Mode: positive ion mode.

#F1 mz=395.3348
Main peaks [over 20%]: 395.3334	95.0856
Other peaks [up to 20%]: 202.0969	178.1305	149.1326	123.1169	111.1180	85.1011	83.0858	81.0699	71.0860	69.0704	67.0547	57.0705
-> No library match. Formula: undetermined. By mass alone: 149.1326 C11H17+, 123.1169 C9H15+, 95.0856 C7H11+, 85.1011 C6H13+, 83.0858 C6H11+, 81.0699 C6H9+, 71.0860 C5H11+, 69.0704 C5H9+, 67.0547 C5H7+, 57.0705 C4H9+. It comes off at 555 s.

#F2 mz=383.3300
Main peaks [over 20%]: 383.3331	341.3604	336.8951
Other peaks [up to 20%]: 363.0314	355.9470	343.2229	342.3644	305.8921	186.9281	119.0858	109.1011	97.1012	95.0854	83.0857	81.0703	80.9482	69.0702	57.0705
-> Ion formula probably C27H43O+. This spectrum alone may not be enough to confirm it. It comes off at 556 s.

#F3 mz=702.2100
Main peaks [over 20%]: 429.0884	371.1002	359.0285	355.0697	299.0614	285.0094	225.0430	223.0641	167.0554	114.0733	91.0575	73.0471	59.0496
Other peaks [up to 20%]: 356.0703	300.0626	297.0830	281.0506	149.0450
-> Reads as siloxane background ion. Estimated probability 0.95. It comes off at 559 s.

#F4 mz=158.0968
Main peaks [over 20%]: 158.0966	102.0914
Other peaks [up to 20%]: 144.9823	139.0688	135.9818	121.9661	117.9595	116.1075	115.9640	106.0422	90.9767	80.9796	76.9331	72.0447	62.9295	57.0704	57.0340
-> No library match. Formula: undetermined. It comes off at 561 s.

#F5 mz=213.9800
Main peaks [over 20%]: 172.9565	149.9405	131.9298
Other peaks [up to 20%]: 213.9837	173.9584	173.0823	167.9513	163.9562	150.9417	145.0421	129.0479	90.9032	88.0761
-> Reads as inorganic or metal-containing ion. Estimated probability 0.80. It comes off at 555 s.

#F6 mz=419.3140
Main peaks [over 20%]: 149.0234	85.1013	71.0858	57.0704
Other peaks [up to 20%]: 369.3517	215.7820	167.0339	127.1479	109.1017	95.0856	86.1046	81.0703	72.0892	65.0023	59.0500
-> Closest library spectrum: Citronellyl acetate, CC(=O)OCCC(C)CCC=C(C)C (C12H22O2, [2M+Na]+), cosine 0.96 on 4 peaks; too weak to name it. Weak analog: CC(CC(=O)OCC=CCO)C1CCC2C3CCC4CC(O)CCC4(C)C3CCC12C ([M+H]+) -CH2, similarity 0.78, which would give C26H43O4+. Formula candidates: C26H43O4+, score 0.50. By mass alone: 85.1013 C6H13+, 71.0858 C5H11+, 57.0704 C4H9+. It comes off at 559 s.

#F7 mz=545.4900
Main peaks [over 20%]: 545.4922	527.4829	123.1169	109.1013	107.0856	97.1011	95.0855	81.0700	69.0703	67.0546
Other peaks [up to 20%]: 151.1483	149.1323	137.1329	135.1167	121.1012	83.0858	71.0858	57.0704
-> Tentatively the lipid FA 36:3;O2 (C36H66O4, [M+H-H2O]+). Estimated probability 0.58. It comes off at 560 s.
Peaks:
- 57.0704 C4H9+
- 67.0546 C5H7+
- 69.0703 C5H9+
- 71.0858 C5H11+
- 81.0700 C6H9+
- 83.0858 C6H11+
- 95.0855 C7H11+
- 97.1011 C7H13+
- 107.0856 C8H11+
- 109.1013 C8H13+
- 121.1012 C9H13+
- 123.1169 C9H15+
- 135.1167 C10H15+
- 137.1329 C10H17+
- 149.1323 C11H17+
- 151.1483 C11H19+
- 527.4829 C36H63O2+
- 545.4922 precursor

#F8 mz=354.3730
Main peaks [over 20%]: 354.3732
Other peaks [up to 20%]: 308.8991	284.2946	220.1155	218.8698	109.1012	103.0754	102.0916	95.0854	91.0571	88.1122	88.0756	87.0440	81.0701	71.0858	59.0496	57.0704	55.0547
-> Ion formula C23H48NO+; adduct and structure open. Estimated probability 0.98. It comes off at 561 s.
Peaks:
- 57.0704 C4H9+
- 59.0496 C3H7O+
- 71.0858 C5H11+
- 88.0756 C4H10NO+
- 95.0854 C7H11+
- 102.0916 C5H12NO+
- 284.2946 C18H38NO+
- 354.3732 precursor

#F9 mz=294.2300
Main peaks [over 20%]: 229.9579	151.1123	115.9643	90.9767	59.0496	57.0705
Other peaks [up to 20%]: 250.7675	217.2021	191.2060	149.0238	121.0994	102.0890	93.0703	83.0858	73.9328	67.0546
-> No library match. Formula: undetermined. By mass alone: 93.0703 C7H9+, 83.0858 C6H11+, 67.0546 C5H7+, 59.0496 C3H7O+, 57.0705 C4H9+. It comes off at 558 s.

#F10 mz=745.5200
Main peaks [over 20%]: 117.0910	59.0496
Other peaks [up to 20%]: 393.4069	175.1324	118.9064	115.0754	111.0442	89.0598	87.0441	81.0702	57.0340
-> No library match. Formula candidates: C51H69O4+, score 0.34. By mass alone: 117.0910 C6H13O2+, 115.0754 C6H11O2+, 111.0442 C6H7O2+, 89.0598 C4H9O2+, 87.0441 C4H7O2+, 81.0702 C6H9+, 59.0496 C3H7O+, 57.0340 C3H5O+. It comes off at 560 s.

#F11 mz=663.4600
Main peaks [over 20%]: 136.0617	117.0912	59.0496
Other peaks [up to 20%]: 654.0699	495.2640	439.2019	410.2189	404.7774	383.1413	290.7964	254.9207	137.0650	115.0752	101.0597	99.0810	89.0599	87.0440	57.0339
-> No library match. Formula: undetermined. By mass alone: 136.0617 C5H6N5+, 117.0912 C6H13O2+, 115.0752 C6H11O2+, 101.0597 C5H9O2+, 89.0599 C4H9O2+, 87.0440 C4H7O2+, 59.0496 C3H7O+, 57.0339 C3H5O+. Commonly read as 136.0617 (protonated adenine), though other structures fit. It comes off at 558 s.

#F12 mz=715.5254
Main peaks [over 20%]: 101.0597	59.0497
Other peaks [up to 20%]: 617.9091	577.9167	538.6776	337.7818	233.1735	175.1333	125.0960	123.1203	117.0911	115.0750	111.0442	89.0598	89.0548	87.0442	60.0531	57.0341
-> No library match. Formula candidates: C40H76O8P+, score 0.47; C42H71N2O7+, score 0.34. By mass alone: 117.0911 C6H13O2+, 101.0597 C5H9O2+, 89.0598 C4H9O2+, 87.0442 C4H7O2+, 59.0497 C3H7O+, 57.0341 C3H5O+. It comes off at 556 s.

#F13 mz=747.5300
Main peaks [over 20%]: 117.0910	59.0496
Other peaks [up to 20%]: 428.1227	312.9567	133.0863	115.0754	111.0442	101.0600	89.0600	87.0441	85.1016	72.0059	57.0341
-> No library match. Formula candidates: C46H71N2O6+, score 0.14. By mass alone: 133.0863 C6H13O3+, 117.0910 C6H13O2+, 115.0754 C6H11O2+, 111.0442 C6H7O2+, 101.0600 C5H9O2+, 89.0600 C4H9O2+, 87.0441 C4H7O2+, 59.0496 C3H7O+, 57.0341 C3H5O+. It comes off at 555 s.

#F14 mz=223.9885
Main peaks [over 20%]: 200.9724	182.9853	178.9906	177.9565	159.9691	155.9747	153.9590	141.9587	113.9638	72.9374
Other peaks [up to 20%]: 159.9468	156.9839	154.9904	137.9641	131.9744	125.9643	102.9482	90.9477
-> Reads as inorganic or metal-containing ion. Estimated probability 0.80. It comes off at 556 s.

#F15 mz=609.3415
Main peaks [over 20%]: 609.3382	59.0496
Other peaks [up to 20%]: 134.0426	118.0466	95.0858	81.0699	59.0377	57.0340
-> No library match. Formula: undetermined. By mass alone: 95.0858 C7H11+, 81.0699 C6H9+, 59.0496 C3H7O+, 57.0340 C3H5O+. It comes off at 554 s.

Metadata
Sample origin: Mus musculus
MS platform: Q Exactive
Health: healthy
Extract: methanol-water (4:1)
Strain: C57BL/6N
Material: serum
Method: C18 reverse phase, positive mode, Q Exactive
Treatment: control (no sleep deprivation)
Title: ONR Primary - plasma
